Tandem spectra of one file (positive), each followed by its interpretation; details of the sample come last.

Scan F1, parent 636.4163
large	89.0597 [C4H9O2+]; 117.0909 [C6H13O2+]; 73.0650 [C4H9O+]; 133.0859 [C6H13O3+]
small	161.1174 [C8H17O3+]; 87.0440 [C4H7O2+]; 177.1118 [C8H17O4+]; 70.0654
What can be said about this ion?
Tentatively CCOCCOCCOCCOCCOCCOCCOCCOCCOCCOCCOCCOCCOCCO (C28H58O14, [M+NH4]+). It comes off at 3.5 min.
Chance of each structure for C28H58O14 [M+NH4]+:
  68% CCOCCOCCOCCOCCOCCOCCOCCOCCOCCOCCOCCOCCOCCO
  32% something else

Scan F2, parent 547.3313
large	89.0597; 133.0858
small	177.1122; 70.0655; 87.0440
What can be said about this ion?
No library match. No formula scored well. Small ions: 89.0597 C4H9O2+, 87.0440 C4H7O2+, 70.0655 C4H8N+. Often a marker: 89.0597 (polyethylene glycol unit); isomers are possible. It comes off at 3.2 min.

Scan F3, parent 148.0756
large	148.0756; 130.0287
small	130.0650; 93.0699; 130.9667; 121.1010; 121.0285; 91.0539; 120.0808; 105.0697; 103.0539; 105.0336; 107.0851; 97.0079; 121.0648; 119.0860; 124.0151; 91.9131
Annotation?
Ion C9H10NO+, likely [M+H]+ of C9H9NO; structure open. It comes off at 3.2 min.

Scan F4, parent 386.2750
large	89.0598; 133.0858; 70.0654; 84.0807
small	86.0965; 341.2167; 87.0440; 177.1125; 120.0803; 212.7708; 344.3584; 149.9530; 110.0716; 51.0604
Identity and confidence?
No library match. No formula scored well. Mass differences fit C2H7N to 341.2167. Small ions: 133.0858 C6H13O3+, 120.0803 C8H10N+, 89.0598 C4H9O2+, 87.0440 C4H7O2+, 86.0965 C5H12N+, 84.0807 C5H10N+, 70.0654 C4H8N+. Often a marker: 133.0858 (polyethylene glycol unit), 89.0598 (polyethylene glycol unit), 86.0965 (leucine or isoleucine immonium); isomers are possible. It comes off at 2.6 min.

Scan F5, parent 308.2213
large	308.2215 [C18H30NO3+ (precursor)]; 290.2108 [C18H28NO2+]
small	171.0947; 289.9676; 186.7849; 265.1096; 59.0013; 58.0804
What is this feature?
Ion formula probably C18H30NO3+. It comes off at 4.0 min.
Chance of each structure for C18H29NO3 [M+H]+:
  20% O=C(O)CC1(CN2CC3(CCCCC3)CC2=O)CCCCC1
  80% something else

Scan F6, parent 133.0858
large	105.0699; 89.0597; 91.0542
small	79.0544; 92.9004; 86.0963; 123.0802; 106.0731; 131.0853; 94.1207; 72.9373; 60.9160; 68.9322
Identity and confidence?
Composition C6H13O3+; not identified further. This scan alone may not settle the call. It comes off at 3.0 min.

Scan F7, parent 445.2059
large	445.2054 [C20H30N4NaO6+ (precursor)]; 70.0655 [C4H8N+]; 348.1524 [C15H23N3NaO5+]
small	86.0965 [C5H12N+]; 89.0598 [C4H9O2+]; 87.0443 [C4H7O2+]; 129.1024 [C6H13N2O+]; 129.0548 [C6H9O3+]; 84.0809 [C5H10N+]; 138.0541 [C7H8NO2+]; 72.0813 [C4H10N+]; 180.1643; 66.8968
Identity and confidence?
Ion C20H30N4NaO6+, likely [M+Na]+ of C20H30N4O6; structure open. This ion alone may not settle the call. It comes off at 2.5 min.

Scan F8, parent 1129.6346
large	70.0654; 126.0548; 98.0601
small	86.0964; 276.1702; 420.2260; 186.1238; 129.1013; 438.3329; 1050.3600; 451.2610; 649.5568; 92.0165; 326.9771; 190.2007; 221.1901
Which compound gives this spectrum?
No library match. No formula scored well. Small ions: 98.0601 C5H8NO+, 86.0964 C5H12N+, 70.0654 C4H8N+. Often a marker: 86.0964 (leucine or isoleucine immonium), 70.0654 (proline immonium); isomers are possible. It comes off at 2.4 min.

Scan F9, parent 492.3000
large	87.0442 [C4H7O2+]; 70.0654; 89.0597 [C4H9O2+]; 133.0860 [C6H13O3+]
small	131.0704 [C6H11O3+]; 113.0597 [C6H9O2+]; 86.0966; 129.1026; 84.0809; 157.0865 [C8H13O3+]; 72.0812; 84.0444; 127.0868; 315.9090; 120.0811; 180.8728; 73.0286; 193.9143
Annotation?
Ion formula probably C20H46NO12+. It comes off at 2.6 min.

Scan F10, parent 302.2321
large	56.0500 [C3H6N+]; 302.2312 [C16H32NO4+ (precursor)]; 102.0549 [C4H8NO2+]; 256.2271 [C15H30NO2+]; 58.0655 [C3H8N+]
small	74.0604 [C3H8NO+]; 109.0810; 156.9332; 155.0847 [C12H11+]; 174.1010
Identity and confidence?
Ion formula probably C16H32NO4+. This scan alone may not settle the call. It comes off at 4.0 min.
Chance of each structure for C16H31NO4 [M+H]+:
  6% CCCCCCCCN(CCC(=O)O)CCC(=O)OCC (in silico)
  5% 2-amino-3-dodecanoyloxybutanoic acid, CCCCCCCCCCCC(=O)OC(C)C(N)C(=O)O
  89% something else

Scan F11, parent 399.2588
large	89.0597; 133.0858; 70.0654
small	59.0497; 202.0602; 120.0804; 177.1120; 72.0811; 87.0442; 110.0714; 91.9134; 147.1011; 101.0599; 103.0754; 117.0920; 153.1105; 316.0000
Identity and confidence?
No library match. No formula scored well. Small ions: 133.0858 C6H13O3+, 120.0804 C8H10N+, 110.0714 C5H8N3+, 89.0597 C4H9O2+, 87.0442 C4H7O2+, 72.0811 C4H10N+, 70.0654 C4H8N+, 59.0497 C3H7O+. Often a marker: 133.0858 (polyethylene glycol unit), 89.0597 (polyethylene glycol unit), 70.0654 (proline immonium); isomers are possible. It comes off at 3.0 min.

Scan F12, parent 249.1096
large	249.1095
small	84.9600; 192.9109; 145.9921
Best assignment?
Ion formula probably C12H18NaO4+. It comes off at 3.9 min.

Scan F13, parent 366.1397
large	138.0550 [C7H8NO2+]; 168.0657 [C8H10NO3+]; 126.0550 [C6H8NO2+]; 204.0868 [C8H14NO5+]; 186.0763 [C8H12NO4+]
small	144.0656 [C6H10NO3+]; 91.9135; 139.0584
What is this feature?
Tentatively Gal.beta.1-4GlcNAc, CC(=O)NC1C(O)OC(CO)C(OC2OC(CO)C(O)C(O)C2O)C1O or a related isomer (C14H25NO11, [M+H-H2O]+). It comes off at 3.3 min.
Chance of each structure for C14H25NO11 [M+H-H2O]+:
  66% Gal.beta.1-4GlcNAc, CC(=O)NC1C(O)OC(CO)C(OC2OC(CO)C(O)C(O)C2O)C1O
  6% Glycan Lacto-N-biose, CC(=O)NC1C(O)OC(CO)C(O)C1OC1OC(CO)C(O)C(O)C1O
  28% something else

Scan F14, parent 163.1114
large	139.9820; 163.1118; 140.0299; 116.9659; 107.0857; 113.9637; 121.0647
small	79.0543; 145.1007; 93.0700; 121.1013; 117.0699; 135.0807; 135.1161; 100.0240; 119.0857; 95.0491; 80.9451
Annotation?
Composition C11H15O+; not identified further. It comes off at 3.9 min.

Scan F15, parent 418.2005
large	190.0532 [C7H12NO3S+]; 116.0705 [C5H10NO2+]; 98.0600 [C5H8NO+]; 86.0964 [C5H12N+]; 229.1544 [C11H21N2O3+]
small	70.0654 [C4H8N+]; 56.0500 [C3H6N+]; 162.0578 [C6H12NO2S+]; 191.0572; 148.0423
Identity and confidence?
Ion C18H32N3O6S+, likely [M+H]+ of C18H31N3O6S; structure open. It comes off at 2.7 min.
Chance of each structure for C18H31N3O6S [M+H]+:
  6% CCC(C)C(NC(=O)C(CCS(C)=O)NC(C)=O)C(=O)N1CCCC1C(=O)O (in silico)
  4% CC(=O)NC(CCS(C)=O)C(=O)NC(CC(C)C)C(=O)N1CCCC1C(=O)O (in silico)
  90% something else

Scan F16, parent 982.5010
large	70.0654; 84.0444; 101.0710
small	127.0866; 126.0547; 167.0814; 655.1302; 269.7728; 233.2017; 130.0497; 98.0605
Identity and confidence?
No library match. No formula scored well. Small ions: 130.0497 C5H8NO3+, 127.0866 C6H11N2O+, 101.0710 C4H9N2O+, 84.0444 C4H6NO+, 70.0654 C4H8N+. Often a marker: 84.0444 (glutamate or glutamine fragment), 70.0654 (proline immonium); isomers are possible. It comes off at 2.8 min.

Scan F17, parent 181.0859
large	181.0861 [C10H13O3+ (precursor)]
small	176.9806; 163.0751 [C10H11O2+]; 135.0804 [C9H11O+]; 123.0436 [C7H7O2+]; 136.0758; 124.0506; 93.0700 [C7H9+]; 72.0810; 99.0441 [C5H7O2+]; 110.0366 [C6H6O2+•]; 84.0442; 139.9826; 111.0807 [C7H11O+]; 107.0854 [C8H11+]; 121.0645 [C8H9O+]; 136.1131; 121.1010
Which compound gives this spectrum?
Ion C10H13O3+, likely [M+H]+ of C10H12O3; structure open. It comes off at 2.1 min.

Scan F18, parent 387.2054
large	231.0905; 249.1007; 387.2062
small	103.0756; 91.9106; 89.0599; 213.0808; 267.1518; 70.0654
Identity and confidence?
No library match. Ranked ion formulas (unconfirmed): C17H31N4O4S+ 0.23. Small ions: 103.0756 C5H11O2+, 89.0599 C4H9O2+, 70.0654 C4H8N+. It comes off at 3.3 min.

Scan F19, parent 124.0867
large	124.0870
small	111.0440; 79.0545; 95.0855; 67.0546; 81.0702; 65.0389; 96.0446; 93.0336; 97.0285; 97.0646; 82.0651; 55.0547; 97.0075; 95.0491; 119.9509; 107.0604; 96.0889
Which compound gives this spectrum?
Ion formula probably C6H10N3+. It comes off at 2.4 min.

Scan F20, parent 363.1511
large	105.0659 [C3H9N2O2+]; 60.0448 [C2H6NO+]; 216.0982 [C8H14N3O4+]; 181.0609 [C8H9N2O3+]
small	84.0445 [C4H6NO+]; 199.0719 [C8H11N2O4+]; 259.0923 [C10H15N2O6+]; 164.0343 [C8H6NO3+]; 299.0863 [C12H15N2O7+]; 70.0290 [C3H4NO+]; 258.1089 [C10H16N3O5+]; 70.0655 [C4H8N+]; 241.0813 [C10H13N2O5+]; 346.1239 [C13H20N3O8+]; 148.0607 [C5H10NO4+]; 130.0499
Annotation?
Tentatively Ser-Gln-Glu, NC(=O)CCC(NC(=O)C(N)CO)C(=O)NC(CCC(=O)O)C(=O)O or a related isomer (C13H22N4O8, [M+H]+). It comes off at 2.7 min.
Chance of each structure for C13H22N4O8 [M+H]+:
  53% Ser-Gln-Glu, NC(=O)CCC(NC(=O)C(N)CO)C(=O)NC(CCC(=O)O)C(=O)O
  47% something else

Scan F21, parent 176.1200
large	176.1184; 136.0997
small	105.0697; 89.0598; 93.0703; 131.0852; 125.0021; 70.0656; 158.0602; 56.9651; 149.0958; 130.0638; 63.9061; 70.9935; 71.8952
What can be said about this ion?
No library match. No formula scored well. Small ions: 131.0852 C10H11+, 105.0697 C8H9+, 93.0703 C7H9+, 70.0656 C4H8N+. It comes off at 2.7 min.

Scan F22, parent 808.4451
large	86.0965 [C5H12N+]; 120.0808 [C8H10N+]
small	233.1650 [C14H21N2O+]; 312.1545 [C14H22N3O5+]; 199.0715 [C8H11N2O4+]; 261.1597 [C15H21N2O2+]; 201.1230 [C9H17N2O3+]; 199.1814 [C11H23N2O+]; 173.1293; 330.1680; 217.0818; 348.1939; 459.2240; 443.2650
What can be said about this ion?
Ion C38H62N7O12+, likely [M+H]+ of C38H61N7O12; structure open. It comes off at 3.8 min.

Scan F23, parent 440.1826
large	376.1843 [C17H27N3NaO5+]; 70.0653 [C4H8N+]; 440.1824 [C18H31N3NaO6S+ (precursor)]; 279.1317 [C12H20N2NaO4+]; 207.1105 [C9H16N2NaO2+]
small	86.0965 [C5H12N+]; 116.0708 [C5H10NO2+]; 72.0812 [C4H10N+]; 110.0710 [C5H8N3+]; 166.0472 [C6H9NNaO3+]; 233.1266 [C11H18N2NaO2+]; 91.9113; 235.1401; 138.0521 [C5H9NNaO2+]; 89.0597 [C4H9O2+]; 219.8143; 398.0653; 114.8532
Which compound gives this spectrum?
Ion C18H31N3NaO6S+, likely [M+Na]+ of C18H31N3O6S; structure open. It comes off at 2.7 min.

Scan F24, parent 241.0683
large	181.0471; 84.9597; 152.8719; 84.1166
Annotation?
Ion C9H14NaO6+, likely [M+Na]+ of C9H14O6; structure open. It comes off at 3.9 min.

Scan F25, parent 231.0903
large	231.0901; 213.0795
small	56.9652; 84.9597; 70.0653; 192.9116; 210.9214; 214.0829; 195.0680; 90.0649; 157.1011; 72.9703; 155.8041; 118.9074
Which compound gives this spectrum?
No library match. No formula scored well. Mass differences fit H2O to 213.0795. Small ions: 157.1011 C12H13+, 70.0653 C4H8N+. Often a marker: 70.0653 (proline immonium); isomers are possible. It comes off at 3.3 min.

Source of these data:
Organism or sample type: Homo sapiens
Acquired on: Q Exactive
Sample: extract: 80% methanol; material: saliva; time: 12:00 h
Study: SEED - Saliva Dataset
MassIVE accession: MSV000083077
